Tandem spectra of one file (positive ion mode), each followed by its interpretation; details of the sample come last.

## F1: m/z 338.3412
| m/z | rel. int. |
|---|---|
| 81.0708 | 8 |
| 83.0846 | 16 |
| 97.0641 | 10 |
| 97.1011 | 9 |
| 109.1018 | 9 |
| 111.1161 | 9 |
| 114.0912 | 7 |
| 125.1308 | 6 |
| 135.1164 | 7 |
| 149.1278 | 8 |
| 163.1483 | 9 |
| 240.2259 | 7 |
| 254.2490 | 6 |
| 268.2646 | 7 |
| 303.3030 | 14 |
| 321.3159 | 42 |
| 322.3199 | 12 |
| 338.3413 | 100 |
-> A weak lead: FA 22:1 amide, C22H43NO, [M+H]+. (p = 0.53). It comes off at 469 s.
Peak formulas, by exact mass: 83.0846: C6H11+; 97.0641: C6H9O+; 97.1011: C7H13+; 111.1161: C8H15+; 114.0912: C6H12NO+; 135.1164: C10H15+; 163.1483: C12H19+; 303.3030: C22H39+ (H2O + NH3 lost); 321.3159: C22H41O+ (NH3 lost); 338.3413: precursor

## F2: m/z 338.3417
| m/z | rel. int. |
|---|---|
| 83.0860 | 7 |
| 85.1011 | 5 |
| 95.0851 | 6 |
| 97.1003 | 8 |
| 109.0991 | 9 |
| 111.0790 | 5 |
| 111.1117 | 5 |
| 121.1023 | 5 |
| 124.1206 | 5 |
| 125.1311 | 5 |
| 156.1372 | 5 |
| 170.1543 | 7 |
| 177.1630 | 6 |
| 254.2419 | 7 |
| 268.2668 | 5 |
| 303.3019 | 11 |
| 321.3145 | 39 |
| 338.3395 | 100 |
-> A weak lead: FA 22:1 amide, C22H43NO, [M+H]+. (p = 0.57). It comes off at 469 s.
Peak formulas, by exact mass: 83.0860: C6H11+; 85.1011: C6H13+; 95.0851: C7H11+; 97.1003: C7H13+; 111.0790: C7H11O+; 125.1311: C9H17+; 156.1372: C9H18NO+; 170.1543: C10H20NO+; 177.1630: C13H21+; 303.3019: C22H39+ (H2O + NH3 lost); 321.3145: C22H41O+ (NH3 lost); 338.3395: precursor

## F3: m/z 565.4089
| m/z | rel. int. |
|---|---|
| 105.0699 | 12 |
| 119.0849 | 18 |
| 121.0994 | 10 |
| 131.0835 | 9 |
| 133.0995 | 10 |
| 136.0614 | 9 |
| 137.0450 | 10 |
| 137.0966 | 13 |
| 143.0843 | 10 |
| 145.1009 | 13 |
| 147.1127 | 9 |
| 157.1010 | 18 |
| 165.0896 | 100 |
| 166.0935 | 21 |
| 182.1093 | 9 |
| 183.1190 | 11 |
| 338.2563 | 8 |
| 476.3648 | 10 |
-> By mass alone: 157.1010 C12H13+, 145.1009 C11H13+, 143.0843 C11H11+, 119.0849 C9H11+, 105.0699 C8H9+. It comes off at 479 s.

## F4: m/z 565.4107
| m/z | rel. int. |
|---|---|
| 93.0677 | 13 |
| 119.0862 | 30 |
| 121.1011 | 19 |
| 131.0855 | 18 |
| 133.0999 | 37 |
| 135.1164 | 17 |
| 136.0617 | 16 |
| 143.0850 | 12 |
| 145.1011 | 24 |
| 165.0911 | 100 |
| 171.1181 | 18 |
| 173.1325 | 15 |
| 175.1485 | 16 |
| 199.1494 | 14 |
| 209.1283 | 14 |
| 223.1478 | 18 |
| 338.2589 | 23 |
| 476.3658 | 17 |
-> By mass alone: 173.1325 C13H17+, 165.0911 C10H13O2+, 145.1011 C11H13+, 143.0850 C11H11+, 135.1164 C10H15+, 133.0999 C10H13+, 131.0855 C10H11+, 121.1011 C9H13+. It comes off at 480 s.

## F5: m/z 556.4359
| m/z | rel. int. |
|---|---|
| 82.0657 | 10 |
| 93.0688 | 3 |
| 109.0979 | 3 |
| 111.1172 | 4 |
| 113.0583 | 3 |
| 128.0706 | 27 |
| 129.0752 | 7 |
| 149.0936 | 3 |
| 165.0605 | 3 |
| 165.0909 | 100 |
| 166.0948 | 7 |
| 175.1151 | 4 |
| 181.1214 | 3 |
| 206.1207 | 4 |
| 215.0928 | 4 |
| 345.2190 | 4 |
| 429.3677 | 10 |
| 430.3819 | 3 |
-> Best ion formula, uncertain: C35H58NO4+. (p = 0.71). It comes off at 493 s.
Peak formulas, by exact mass: 82.0657: C5H8N+; 128.0706: C6H10NO2+; 165.0909: C10H13O2+

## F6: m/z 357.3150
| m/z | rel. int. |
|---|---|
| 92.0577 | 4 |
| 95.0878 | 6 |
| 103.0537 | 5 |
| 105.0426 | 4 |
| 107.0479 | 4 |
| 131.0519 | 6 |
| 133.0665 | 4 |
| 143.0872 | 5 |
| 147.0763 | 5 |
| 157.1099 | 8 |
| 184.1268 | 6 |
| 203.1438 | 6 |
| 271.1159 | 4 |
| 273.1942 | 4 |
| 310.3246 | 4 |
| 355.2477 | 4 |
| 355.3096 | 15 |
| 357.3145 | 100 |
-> By mass alone: 103.0537 C8H7+. It comes off at 505 s.

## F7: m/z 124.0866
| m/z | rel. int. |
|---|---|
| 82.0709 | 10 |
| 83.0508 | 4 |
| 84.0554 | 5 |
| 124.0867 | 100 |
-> Ion C6H10N3+, likely [M+H]+ of C6H9N3; structure open. It comes off at 507 s.

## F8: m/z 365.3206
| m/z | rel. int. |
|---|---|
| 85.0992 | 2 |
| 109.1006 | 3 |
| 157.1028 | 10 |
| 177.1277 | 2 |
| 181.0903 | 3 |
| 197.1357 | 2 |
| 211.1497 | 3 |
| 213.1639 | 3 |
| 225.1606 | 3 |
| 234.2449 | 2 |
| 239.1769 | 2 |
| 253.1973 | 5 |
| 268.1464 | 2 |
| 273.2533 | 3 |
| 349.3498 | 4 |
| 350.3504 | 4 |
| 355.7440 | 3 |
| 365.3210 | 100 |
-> By mass alone: 109.1006 C8H13+. It comes off at 508 s.

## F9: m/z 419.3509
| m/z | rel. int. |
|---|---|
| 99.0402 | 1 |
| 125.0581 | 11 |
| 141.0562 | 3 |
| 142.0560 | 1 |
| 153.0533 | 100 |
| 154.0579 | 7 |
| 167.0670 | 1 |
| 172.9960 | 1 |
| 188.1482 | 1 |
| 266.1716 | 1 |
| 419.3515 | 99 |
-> Best ion formula, uncertain: C27H47O3+. This scan alone may not settle the call. (p = 0.78). It comes off at 512 s.
Peak formulas, by exact mass: 153.0533: C8H9O3+; 419.3515: precursor

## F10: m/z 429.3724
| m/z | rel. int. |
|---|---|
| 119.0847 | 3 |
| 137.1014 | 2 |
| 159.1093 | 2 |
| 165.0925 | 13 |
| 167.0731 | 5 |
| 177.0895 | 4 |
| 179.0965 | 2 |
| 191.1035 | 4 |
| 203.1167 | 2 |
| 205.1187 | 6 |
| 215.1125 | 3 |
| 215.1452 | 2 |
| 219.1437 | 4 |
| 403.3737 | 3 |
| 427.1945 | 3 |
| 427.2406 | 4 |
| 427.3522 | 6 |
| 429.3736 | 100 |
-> Best ion formula, uncertain: C29H49O2+. It comes off at 517 s.

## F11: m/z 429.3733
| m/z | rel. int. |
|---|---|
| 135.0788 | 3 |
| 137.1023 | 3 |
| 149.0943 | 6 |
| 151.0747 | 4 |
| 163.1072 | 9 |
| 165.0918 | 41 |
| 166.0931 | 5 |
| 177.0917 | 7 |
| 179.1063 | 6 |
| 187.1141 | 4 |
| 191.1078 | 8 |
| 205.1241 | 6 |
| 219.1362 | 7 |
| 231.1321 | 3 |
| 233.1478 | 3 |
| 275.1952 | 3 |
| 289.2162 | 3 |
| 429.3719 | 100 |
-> Composition C29H49O2+; not identified further. This scan alone may not settle the call. It comes off at 517 s.

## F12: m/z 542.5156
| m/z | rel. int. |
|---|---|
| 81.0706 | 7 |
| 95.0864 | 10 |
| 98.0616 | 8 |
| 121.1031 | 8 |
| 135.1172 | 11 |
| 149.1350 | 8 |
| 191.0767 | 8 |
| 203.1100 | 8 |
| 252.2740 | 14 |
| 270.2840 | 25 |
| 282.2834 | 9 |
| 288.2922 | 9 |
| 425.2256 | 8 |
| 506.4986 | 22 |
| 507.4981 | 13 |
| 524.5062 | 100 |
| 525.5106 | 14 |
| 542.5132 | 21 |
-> Composition C33H68NO4+; not identified further. It comes off at 519 s.

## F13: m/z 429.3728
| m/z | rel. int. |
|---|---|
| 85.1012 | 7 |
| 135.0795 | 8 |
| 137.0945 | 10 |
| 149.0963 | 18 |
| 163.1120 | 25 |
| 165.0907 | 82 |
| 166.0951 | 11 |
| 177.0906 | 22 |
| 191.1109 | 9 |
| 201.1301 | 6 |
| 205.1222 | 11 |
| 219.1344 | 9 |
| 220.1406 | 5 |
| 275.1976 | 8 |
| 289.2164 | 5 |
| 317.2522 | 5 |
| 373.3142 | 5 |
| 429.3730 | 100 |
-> Ion C29H49O2+, likely [M+H]+ of C29H48O2; structure open. (p = 0.70). It comes off at 520 s.
Peak formulas, by exact mass: 85.1012: C6H13+; 135.0795: C9H11O+; 149.0963: C10H13O+; 163.1120: C11H15O+; 165.0907: C10H13O2+; 177.0906: C11H13O2+; 205.1222: C13H17O2+; 275.1976: C18H27O2+; 289.2164: C19H29O2+; 429.3730: precursor
Possible structures for C29H48O2 [M+H]+ (probability): 0.30 C=C(C)CCCC(C)CCCC(C)CCCC1(C)CCc2c(C)c(O)c(C)c(C)c2O1; 0.03 C=C(C)C(CCC(C)CCCC(C)C)CCC1(C)CCc2c(C)c(O)c(C)c(C)c2O1; 0.67 other

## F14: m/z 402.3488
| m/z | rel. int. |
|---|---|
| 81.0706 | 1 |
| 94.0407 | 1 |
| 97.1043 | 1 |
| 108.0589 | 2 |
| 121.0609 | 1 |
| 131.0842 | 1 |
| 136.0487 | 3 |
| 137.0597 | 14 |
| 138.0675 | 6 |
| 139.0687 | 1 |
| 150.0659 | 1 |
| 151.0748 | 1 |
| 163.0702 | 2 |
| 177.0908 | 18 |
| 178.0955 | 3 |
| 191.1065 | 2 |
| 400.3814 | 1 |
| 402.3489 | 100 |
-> By mass alone: 131.0842 C10H11+. Tentative formulas, best first: C23H49NO2P+ (52% of fragment height). It comes off at 524 s.

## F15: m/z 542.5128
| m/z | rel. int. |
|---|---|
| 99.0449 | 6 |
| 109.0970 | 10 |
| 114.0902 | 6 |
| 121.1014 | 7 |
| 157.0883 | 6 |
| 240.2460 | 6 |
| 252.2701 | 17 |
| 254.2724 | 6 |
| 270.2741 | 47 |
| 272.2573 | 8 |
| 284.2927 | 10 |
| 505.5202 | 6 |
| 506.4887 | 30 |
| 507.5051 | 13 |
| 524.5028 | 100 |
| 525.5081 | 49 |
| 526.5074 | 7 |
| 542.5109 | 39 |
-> Ion C33H68NO4+, likely [M+H]+ of C33H67NO4; structure open. (p = 0.91). It comes off at 524 s.
Peak formulas, by exact mass: 114.0902: C6H12NO+; 121.1014: C9H13+; 272.2573: C16H34NO2+; 284.2927: C18H38NO+; 506.4887: C33H64NO2+ (2 H2O lost); 524.5028: C33H66NO3+ (H2O lost); 542.5109: precursor

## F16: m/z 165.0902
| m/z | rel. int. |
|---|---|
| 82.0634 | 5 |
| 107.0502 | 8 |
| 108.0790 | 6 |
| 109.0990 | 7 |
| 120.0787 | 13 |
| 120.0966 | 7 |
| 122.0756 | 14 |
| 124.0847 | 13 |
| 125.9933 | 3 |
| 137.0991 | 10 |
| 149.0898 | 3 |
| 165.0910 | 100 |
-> Best ion formula, uncertain: C10H13O2+. May be an in-source fragment. It comes off at 526 s.

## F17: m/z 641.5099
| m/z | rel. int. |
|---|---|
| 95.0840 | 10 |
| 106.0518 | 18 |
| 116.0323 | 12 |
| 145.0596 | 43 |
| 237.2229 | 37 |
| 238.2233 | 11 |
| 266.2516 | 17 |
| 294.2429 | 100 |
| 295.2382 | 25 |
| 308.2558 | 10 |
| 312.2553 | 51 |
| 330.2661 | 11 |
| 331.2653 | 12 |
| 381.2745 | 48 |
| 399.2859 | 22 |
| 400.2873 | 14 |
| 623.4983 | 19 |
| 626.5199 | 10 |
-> Ion C36H69N2O7+, likely [M+H]+ of C36H68N2O7; structure open. Likely class: Carboxylic acids and derivatives. (p = 0.94). It comes off at 528 s.
Peak formulas, by exact mass: 106.0518: C6H6N2+•; 145.0596: C5H9N2O3+; 294.2429: C18H32NO2+; 295.2382: C17H31N2O2+; 308.2558: C19H34NO2+; 312.2553: C21H32N2+•; 330.2661: C21H34N2O+•; 381.2745: C21H37N2O4+; 399.2859: C21H39N2O5+; 623.4983: C36H67N2O6+ (H2O lost)
Possible structures for C36H68N2O7 [M+H]+ (probability): 0.09 CC(C)CCCCCCCCCCCC(=O)OC(CCCCCCCCCCC(C)C)CC(=O)NCC(=O)NC(CO)C(=O)O; 0.09 Topostin D (D640), CCCCCCCCCCCCCC(CC(=O)NCC(=O)NC(CO)C(=O)O)OC(=O)CCCCCCCCCCCC(C)C; 0.05 NAGlySer 15:0/16:0, CCCCCCCCCCCCCCC(=O)OC(CCCCCCCC)CCCCCCC(=O)NCC(=O)NC(CO)C(=O)O; 0.77 other

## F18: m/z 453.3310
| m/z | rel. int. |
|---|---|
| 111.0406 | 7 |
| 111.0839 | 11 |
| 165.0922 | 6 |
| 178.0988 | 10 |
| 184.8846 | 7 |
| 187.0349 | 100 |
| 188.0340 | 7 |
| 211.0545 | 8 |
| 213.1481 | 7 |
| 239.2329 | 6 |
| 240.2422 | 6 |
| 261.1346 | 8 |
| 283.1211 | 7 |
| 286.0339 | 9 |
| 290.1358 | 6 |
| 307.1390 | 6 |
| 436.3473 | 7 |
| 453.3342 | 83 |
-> Best ion formula, uncertain: C28H46NaO3+. Another ion of the same compound would help confirm this. (p = 0.51). It comes off at 528 s.
Peak formulas, by exact mass: 111.0406: C4H8NaO2+; 187.0349: C9H8NaO3+; 213.1481: C12H21O3+; 453.3342: precursor

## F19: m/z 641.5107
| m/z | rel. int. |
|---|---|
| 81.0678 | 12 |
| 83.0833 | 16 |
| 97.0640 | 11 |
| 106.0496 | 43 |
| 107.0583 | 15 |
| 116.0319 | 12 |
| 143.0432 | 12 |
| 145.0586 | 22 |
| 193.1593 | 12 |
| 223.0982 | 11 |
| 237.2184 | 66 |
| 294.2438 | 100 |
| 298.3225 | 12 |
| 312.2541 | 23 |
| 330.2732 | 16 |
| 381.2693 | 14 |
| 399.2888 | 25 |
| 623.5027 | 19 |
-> Composition C36H69N2O7+; not identified further. This scan alone may not settle the call. It comes off at 529 s.

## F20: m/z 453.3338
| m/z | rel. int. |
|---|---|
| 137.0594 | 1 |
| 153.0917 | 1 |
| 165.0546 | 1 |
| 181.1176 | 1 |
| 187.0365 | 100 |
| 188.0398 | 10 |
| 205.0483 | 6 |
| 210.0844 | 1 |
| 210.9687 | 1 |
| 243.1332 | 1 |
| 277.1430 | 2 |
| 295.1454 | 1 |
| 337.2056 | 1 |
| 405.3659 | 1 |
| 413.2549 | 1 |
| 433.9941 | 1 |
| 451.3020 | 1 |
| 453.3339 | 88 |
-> Best ion formula, uncertain: C28H46NaO3+. (p = 0.58). It comes off at 529 s.
Peak formulas, by exact mass: 187.0365: C9H8NaO3+; 453.3339: precursor
Possible structures for C28H46O3 [M+Na]+ (probability): 0.11 Cc1c(O)cc2c(c1C=O)OC(C)(CCCC(C)CCCC(C)CCCC(C)C)CC2; 0.10 Cc1cc(O)c(C=O)c2c1OC(C)(CCCC(C)CCCC(C)CCCC(C)C)CC2; 0.06 CC(=O)c1c(O)ccc2c1OC(C)(CCCC(C)CCCC(C)CCCC(C)C)CC2; 0.04 CC(=O)c1cc2c(cc1O)OC(C)(CCCC(C)CCCC(C)CCCC(C)C)CC2; 0.69 other

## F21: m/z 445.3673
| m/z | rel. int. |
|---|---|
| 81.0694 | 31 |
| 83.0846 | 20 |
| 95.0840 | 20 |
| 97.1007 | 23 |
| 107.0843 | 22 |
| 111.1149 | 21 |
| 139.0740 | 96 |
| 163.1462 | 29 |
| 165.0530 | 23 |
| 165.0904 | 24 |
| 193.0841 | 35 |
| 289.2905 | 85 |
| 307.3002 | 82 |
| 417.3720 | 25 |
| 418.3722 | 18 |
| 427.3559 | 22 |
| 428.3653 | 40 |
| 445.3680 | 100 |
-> Best ion formula, uncertain: C29H49O3+. (p = 0.75). It comes off at 530 s.
Peak formulas, by exact mass: 81.0694: C6H9+; 83.0846: C6H11+; 97.1007: C7H13+; 107.0843: C8H11+; 139.0740: C8H11O2+; 165.0530: C9H9O3+; 165.0904: C10H13O2+; 193.0841: C11H13O3+; 307.3002: C21H39O+; 417.3720: C28H49O2+ (CO lost); 427.3559: C29H47O2+ (H2O lost); 428.3653: C29H48O2+•; 445.3680: precursor
Possible structures for C29H48O3 [M+H]+ (probability): 0.07 Cc1c(C)c2c(c(C)c1O)CC(=O)C(C)(CCCC(C)CCCC(C)CCCC(C)C)O2; 0.06 Cc1c(C)c2c(c(C=O)c1O)CCC(C)(CCCC(C)CCCC(C)CCCC(C)C)O2; 0.04 Cc1c(C)c2c(c(C)c1O)C(=O)CC(C)(CCCC(C)CCCC(C)CCCC(C)C)O2; 0.83 other

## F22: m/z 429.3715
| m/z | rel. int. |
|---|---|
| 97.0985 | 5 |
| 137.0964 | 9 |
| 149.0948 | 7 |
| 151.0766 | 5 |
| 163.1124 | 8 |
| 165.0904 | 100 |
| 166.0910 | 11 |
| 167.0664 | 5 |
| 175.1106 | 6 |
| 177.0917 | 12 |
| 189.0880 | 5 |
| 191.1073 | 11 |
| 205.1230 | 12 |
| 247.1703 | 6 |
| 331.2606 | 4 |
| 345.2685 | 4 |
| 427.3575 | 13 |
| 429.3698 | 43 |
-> Composition C29H49O2+; not identified further. This scan alone may not settle the call. (p = 0.97). It comes off at 531 s.
Peak formulas, by exact mass: 137.0964: C9H13O+; 149.0948: C10H13O+; 165.0904: C10H13O2+; 175.1106: C12H15O+; 331.2606: C22H35O2+ (C7H14 lost); 429.3698: precursor

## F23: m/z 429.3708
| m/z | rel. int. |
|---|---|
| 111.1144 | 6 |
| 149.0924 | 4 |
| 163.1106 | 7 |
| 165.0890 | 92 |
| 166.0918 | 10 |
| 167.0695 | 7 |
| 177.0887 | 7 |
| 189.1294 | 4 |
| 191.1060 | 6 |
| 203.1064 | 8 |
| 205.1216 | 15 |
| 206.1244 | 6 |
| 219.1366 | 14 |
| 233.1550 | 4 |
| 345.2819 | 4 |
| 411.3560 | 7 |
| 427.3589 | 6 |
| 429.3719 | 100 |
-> Composition C29H49O2+; not identified further. This scan alone may not settle the call. It comes off at 533 s.

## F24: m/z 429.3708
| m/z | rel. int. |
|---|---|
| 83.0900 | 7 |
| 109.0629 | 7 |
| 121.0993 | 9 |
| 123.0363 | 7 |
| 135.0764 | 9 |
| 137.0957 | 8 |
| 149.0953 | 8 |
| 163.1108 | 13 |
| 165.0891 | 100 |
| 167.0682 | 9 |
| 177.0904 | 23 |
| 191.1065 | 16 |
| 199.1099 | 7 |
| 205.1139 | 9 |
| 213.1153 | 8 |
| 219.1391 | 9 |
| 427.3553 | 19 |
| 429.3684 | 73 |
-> Composition C29H49O2+; not identified further. This scan alone may not settle the call. It comes off at 537 s.

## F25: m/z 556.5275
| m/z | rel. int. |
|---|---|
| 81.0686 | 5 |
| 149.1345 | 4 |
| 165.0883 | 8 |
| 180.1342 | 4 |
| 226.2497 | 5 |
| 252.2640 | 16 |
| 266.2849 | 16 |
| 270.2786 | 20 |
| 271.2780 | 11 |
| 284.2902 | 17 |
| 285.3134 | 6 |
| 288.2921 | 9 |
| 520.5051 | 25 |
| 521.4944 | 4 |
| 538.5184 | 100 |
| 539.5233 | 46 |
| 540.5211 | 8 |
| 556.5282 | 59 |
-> A weak lead: Cer 34:0;O3, C34H69NO4, [M+H]+. This scan alone may not settle the call. (p = 0.54). It comes off at 538 s.
Peak formulas, by exact mass: 81.0686: C6H9+; 270.2786: C17H36NO+; 285.3134: C19H41O+; 520.5051: C34H66NO2+ (2 H2O lost); 538.5184: C34H68NO3+ (H2O lost); 556.5282: precursor

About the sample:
Species: Homo sapiens
MS platform: maXis
Clinical group: healthy
Extract: methanol-water (1:1)
Method: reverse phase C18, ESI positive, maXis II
Material: feces
Data set: twin study
Accession: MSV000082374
